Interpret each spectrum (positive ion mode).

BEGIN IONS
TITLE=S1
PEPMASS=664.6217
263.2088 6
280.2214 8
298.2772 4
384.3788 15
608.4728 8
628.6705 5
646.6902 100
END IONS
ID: Tentative composition C42H82NO4+. Much of the strong signal is not assigned to this ion. RT = 24.9 min

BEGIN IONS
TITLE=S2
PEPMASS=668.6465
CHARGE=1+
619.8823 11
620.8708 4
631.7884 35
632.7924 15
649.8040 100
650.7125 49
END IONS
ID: Likely inorganic or metal-containing ion. (p = 0.80). RT = 24.9 min

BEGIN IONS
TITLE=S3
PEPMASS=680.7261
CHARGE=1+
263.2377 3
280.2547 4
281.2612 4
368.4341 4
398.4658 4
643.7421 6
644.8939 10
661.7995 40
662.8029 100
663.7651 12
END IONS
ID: Likely inorganic or metal-containing ion. (p = 0.65). RT = 24.9 min

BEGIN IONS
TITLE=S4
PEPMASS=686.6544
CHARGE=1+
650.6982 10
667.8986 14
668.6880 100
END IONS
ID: The ion is C42H86NO5+. The selected precursor is its M+2 isotope peak. RT = 24.9 min

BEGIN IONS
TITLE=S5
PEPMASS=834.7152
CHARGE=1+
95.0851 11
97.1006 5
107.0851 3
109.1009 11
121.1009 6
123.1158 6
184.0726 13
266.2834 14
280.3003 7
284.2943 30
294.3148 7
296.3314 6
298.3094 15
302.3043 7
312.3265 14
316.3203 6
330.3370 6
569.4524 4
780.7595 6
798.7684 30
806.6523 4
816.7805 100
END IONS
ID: Small ions: 123.1158 C9H15+, 121.1009 C9H13+, 109.1009 C8H13+, 95.0851 C7H11+. RT = 25.0 min

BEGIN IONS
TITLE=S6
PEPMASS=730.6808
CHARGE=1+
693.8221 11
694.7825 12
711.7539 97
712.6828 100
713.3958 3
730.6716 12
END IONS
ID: Tentative composition C44H90NO6+. The selected precursor is its M+2 isotope peak. RT = 25.0 min

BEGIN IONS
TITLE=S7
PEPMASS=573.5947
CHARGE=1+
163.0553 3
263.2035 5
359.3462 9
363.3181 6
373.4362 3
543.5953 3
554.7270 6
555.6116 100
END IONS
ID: Tentative composition C40H77O+. This scan alone may not settle the call. Much of the strong signal is not assigned to this ion. RT = 25.0 min

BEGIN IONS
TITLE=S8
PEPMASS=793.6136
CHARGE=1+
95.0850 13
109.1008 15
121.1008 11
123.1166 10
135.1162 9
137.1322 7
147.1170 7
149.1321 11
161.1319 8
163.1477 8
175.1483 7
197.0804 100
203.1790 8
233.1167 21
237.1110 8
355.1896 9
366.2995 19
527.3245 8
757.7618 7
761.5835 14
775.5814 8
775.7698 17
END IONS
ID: Small ions: 163.1477 C12H19+, 161.1319 C12H17+, 149.1321 C11H17+, 147.1170 C11H15+, 137.1322 C10H17+, 135.1162 C10H15+, 123.1166 C9H15+, 121.1008 C9H13+, 109.1008 C8H13+, 95.0850 C7H11+. RT = 25.0 min

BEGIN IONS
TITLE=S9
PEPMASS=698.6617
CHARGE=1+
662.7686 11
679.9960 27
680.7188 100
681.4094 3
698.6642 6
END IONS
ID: The ion is C43H88NO5+. This scan alone may not settle the call. Much of the strong signal is not assigned to this ion. RT = 25.0 min

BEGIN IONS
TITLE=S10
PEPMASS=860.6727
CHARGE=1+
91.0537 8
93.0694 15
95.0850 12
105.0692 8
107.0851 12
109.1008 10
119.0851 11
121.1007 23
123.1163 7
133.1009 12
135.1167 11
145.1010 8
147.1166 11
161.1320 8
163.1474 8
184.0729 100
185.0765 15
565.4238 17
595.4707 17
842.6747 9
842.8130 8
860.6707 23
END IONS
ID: Small ions: 163.1474 C12H19+, 161.1320 C12H17+, 147.1166 C11H15+, 145.1010 C11H13+, 135.1167 C10H15+, 133.1009 C10H13+, 123.1163 C9H15+, 121.1007 C9H13+, 119.0851 C9H11+, 109.1008 C8H13+, 107.0851 C8H11+, 105.0692 C8H9+, 95.0850 C7H11+, 93.0694 C7H9+, 91.0537 C7H7+. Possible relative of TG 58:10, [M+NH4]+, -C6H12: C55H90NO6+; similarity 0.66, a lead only. RT = 25.0 min

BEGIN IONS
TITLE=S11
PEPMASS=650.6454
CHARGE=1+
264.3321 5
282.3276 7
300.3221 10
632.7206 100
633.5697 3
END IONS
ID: The ion is C42H84NO3+. This scan alone may not settle the call. Much of the strong signal is not assigned to this ion. RT = 25.1 min

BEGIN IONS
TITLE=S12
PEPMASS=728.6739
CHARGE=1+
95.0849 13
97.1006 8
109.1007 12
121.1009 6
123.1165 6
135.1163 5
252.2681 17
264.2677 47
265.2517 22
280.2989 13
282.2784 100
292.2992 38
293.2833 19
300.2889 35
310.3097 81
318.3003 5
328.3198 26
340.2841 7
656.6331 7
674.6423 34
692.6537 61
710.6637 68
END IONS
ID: A weak lead: Cer 44:0;O5, C44H89NO6, [M+H]+. (p = 0.56). RT = 25.1 min.
Peak formulas, by exact mass: 710.6637 = C44H88NO5+; 692.6537 = C44H86NO4+; 674.6423 = C44H84NO3+; 656.6331 = C44H82NO2+; 340.2841 = C20H38NO3+; 328.3198 = C20H42NO2+; 318.3003 = C18H40NO3+; 310.3097 = C20H40NO+; 300.2889 = C18H38NO2+; 293.2833 = C20H37O+; 292.2992 = C20H38N+; 282.2784 = C18H36NO+; 280.2989 = C19H38N+; 265.2517 = C18H33O+; 264.2677 = C18H34N+; 252.2681 = C17H34N+; 135.1163 = C10H15+; 123.1165 = C9H15+; 121.1009 = C9H13+; 109.1007 = C8H13+; 97.1006 = C7H13+; 95.0849 = C7H11+

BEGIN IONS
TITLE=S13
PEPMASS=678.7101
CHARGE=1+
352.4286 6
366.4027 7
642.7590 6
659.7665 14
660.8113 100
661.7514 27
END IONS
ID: Likely inorganic or metal-containing ion. (p = 0.80). RT = 25.1 min

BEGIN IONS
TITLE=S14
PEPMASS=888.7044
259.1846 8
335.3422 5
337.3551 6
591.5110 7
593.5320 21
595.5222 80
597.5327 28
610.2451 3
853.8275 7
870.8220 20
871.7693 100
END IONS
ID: Tentative composition C57H94NO6+. RT = 25.2 min

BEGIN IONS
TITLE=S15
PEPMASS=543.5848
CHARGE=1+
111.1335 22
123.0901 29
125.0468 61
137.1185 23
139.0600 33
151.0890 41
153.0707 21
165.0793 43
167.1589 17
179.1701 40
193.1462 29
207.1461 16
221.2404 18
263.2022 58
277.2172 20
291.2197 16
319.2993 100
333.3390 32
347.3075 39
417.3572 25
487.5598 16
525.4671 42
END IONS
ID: Tentative composition C39H75+. This scan alone may not settle the call. Much of the strong signal is not assigned to this ion. RT = 25.2 min

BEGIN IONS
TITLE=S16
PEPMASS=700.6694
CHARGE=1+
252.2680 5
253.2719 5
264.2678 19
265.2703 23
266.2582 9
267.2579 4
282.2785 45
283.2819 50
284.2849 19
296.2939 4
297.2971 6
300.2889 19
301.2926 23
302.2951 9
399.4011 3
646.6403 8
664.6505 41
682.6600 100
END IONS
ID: Tentative composition C43H88NO5+. The selected precursor is its M+2 isotope peak. RT = 25.2 min

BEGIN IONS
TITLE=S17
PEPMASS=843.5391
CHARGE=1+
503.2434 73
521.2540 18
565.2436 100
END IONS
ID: Tentative composition C53H71N4O5+. (p = 0.54). RT = 25.2 min.
Peak formulas, by exact mass: 565.2436 = C33H33N4O5+; 521.2540 = C32H33N4O3+; 503.2434 = C32H31N4O2+

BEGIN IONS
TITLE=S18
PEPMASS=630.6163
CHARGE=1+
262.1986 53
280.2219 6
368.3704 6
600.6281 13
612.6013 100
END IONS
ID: Tentative composition C42H80NO2+. This scan alone may not settle the call. RT = 25.2 min

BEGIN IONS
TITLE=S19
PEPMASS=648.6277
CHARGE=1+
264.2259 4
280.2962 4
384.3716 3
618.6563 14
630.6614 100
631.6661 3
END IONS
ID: Tentative composition C42H82NO3+. This ion alone may not settle the call. Much of the strong signal is not assigned to this ion. RT = 25.3 min

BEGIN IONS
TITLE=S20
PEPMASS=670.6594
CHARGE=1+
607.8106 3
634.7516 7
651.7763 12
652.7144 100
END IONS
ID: The ion is C42H86NO4+. The selected precursor is its M+2 isotope peak. RT = 25.3 min

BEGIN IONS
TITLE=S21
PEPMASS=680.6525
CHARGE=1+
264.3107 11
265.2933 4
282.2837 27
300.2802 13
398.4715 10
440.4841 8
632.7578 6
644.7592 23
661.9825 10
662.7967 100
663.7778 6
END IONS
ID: Tentative composition C43H86NO4+. This scan alone may not settle the call. Much of the strong signal is not assigned to this ion. RT = 25.3 min

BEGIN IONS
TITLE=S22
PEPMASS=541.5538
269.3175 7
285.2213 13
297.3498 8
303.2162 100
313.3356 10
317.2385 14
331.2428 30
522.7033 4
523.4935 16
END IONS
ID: Tentative composition C35H73O3+. This scan alone may not settle the call. Much of the strong signal is not assigned to this ion. RT = 25.3 min

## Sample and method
Source given for the study: soil microbial community
Instrument: LTQ Orbitrap Velos Pro
Preparation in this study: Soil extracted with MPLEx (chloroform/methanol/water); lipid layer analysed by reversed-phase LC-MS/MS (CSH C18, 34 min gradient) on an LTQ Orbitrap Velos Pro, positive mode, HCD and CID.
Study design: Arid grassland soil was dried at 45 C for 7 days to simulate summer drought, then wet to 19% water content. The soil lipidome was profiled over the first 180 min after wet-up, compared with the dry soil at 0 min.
Time: 90 min after wet-up
Treatment: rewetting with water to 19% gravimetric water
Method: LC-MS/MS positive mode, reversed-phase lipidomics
Material: arid grassland soil
Project: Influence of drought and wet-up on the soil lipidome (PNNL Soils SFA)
Tags: soil lipidomics, drought, wet-up
Accession: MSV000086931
